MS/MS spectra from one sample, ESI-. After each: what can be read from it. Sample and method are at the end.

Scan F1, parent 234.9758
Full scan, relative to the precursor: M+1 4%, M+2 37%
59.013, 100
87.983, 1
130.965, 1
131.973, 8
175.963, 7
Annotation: By mass alone: 59.013 C2H3O2-. Tentative formulas, best first: C6H4ClN2O6-, score 0.26. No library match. Retention 1988 s.

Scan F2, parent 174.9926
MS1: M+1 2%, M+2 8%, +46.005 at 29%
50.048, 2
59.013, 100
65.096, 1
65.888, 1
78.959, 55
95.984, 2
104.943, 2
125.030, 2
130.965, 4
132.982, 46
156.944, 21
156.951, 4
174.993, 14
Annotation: Reads as inorganic or metal-containing ion. (p = 0.80). Retention 2004 s.

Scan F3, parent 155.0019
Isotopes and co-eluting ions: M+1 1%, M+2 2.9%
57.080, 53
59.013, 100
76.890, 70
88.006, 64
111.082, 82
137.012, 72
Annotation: Tentative composition C3H7O5S-. Retention 2020 s.

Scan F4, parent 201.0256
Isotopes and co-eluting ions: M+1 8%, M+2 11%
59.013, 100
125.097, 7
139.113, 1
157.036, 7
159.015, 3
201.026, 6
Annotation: By mass alone: 59.013 C2H3O2-. Tentative formulas, best first: C5H13O4S2-, score 0.15. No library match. Retention 2025 s.

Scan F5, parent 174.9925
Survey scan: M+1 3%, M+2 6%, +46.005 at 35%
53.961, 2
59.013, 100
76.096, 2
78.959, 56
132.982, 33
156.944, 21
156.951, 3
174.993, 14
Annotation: Reads as inorganic or metal-containing ion. (p = 0.80). Retention 2032 s.

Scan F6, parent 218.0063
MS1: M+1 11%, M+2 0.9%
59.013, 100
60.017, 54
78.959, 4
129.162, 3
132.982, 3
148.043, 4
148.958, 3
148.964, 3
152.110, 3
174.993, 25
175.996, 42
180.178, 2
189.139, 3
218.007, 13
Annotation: Precursor loses C2H2O to 175.996. By mass alone: 59.013 C2H3O2-. Formula: undetermined. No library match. Retention 2082 s.

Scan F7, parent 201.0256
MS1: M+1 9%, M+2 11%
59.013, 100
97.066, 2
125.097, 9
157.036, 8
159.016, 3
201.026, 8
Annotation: By mass alone: 59.013 C2H3O2-. Tentative formulas, best first: C5H13O4S2-, score 0.12. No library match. Retention 2116 s.

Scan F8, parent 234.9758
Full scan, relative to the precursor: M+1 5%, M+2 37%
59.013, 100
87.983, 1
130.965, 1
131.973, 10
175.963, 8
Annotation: By mass alone: 59.013 C2H3O2-. Tentative formulas, best first: C6H4ClN2O6-, score 0.21. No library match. Retention 2176 s.

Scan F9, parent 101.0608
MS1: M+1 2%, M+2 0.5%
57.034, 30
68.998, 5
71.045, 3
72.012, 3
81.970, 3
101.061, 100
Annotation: C5H9O2-; most likely C5H10O2 as [M-H]-. No structure assigned. (p = 0.85). Retention 2301 s.
Structure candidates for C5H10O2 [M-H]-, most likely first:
- isovalerate, CC(C)CC(=O)O: 0.37
- 2-methylbutanoate, CCC(C)C(=O)O: 0.11
- 2-(hydroxymethyl)-2-methylcyclopropan-1-ol, CC1(CO)CC1O: 0.04
- other: 0.48
Peaks:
- 57.034 C3H5O- (C2H4O lost)
- 101.061 C5H9O2- precursor

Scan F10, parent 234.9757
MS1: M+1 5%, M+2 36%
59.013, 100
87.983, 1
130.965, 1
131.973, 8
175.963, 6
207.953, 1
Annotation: By mass alone: 59.013 C2H3O2-. Tentative formulas, best first: C6H4ClN2O6-, score 0.27. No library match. Retention 2305 s.

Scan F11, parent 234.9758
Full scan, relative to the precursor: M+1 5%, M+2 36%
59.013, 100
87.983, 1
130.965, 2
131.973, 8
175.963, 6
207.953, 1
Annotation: By mass alone: 59.013 C2H3O2-. Tentative formulas, best first: C6H4ClN2O6-, score 0.22. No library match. Retention 2373 s.

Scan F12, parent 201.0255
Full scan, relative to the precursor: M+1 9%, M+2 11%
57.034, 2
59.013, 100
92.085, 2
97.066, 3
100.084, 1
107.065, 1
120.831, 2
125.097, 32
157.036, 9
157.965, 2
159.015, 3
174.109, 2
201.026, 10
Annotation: Formula: undetermined. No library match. Retention 2389 s.

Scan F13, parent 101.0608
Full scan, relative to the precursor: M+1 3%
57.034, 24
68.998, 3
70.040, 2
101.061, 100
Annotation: C5H9O2-; most likely C5H10O2 as [M-H]-. No structure assigned. (p = 0.90). Retention 2392 s.
Structure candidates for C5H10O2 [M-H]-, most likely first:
- isovalerate, CC(C)CC(=O)O: 0.37
- 2-methylbutanoate, CCC(C)C(=O)O: 0.11
- other: 0.52
Peaks:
- 57.034 C3H5O- (C2H4O lost)
- 101.061 C5H9O2- precursor

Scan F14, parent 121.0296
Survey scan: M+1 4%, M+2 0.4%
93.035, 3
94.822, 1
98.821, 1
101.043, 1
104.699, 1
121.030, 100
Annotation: Composition C7H5O2-; not identified further. A better scan would help confirm this. Retention 2409 s.

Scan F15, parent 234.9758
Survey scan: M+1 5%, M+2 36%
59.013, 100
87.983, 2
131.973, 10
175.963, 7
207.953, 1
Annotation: By mass alone: 59.013 C2H3O2-. Tentative formulas, best first: C6H4ClN2O6-, score 0.19. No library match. Retention 2456 s.

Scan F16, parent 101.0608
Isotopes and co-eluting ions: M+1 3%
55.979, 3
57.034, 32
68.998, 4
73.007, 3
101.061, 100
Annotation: C5H9O2-; most likely C5H10O2 as [M-H]-. No structure assigned. (p = 0.89). Retention 2475 s.
Structure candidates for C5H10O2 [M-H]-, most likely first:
- isovalerate, CC(C)CC(=O)O: 0.37
- 2-methylbutanoate, CCC(C)C(=O)O: 0.11
- 2-(hydroxymethyl)-2-methylcyclopropan-1-ol, CC1(CO)CC1O: 0.04
- other: 0.48
Peaks:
- 57.034 C3H5O- (C2H4O lost)
- 101.061 C5H9O2- precursor

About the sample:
Organism: Mus musculus
Mass spectrometer: Thermo Exactive Plus Orbitrap
Study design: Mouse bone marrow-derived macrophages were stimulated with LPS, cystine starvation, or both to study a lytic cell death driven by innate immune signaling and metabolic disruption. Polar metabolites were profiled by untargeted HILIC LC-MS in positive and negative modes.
Time: 9 h
Material: bone marrow-derived macrophages
Genotype: wild type
Method: HILIC, negative mode
Treatment: cystine starvation
Dataset: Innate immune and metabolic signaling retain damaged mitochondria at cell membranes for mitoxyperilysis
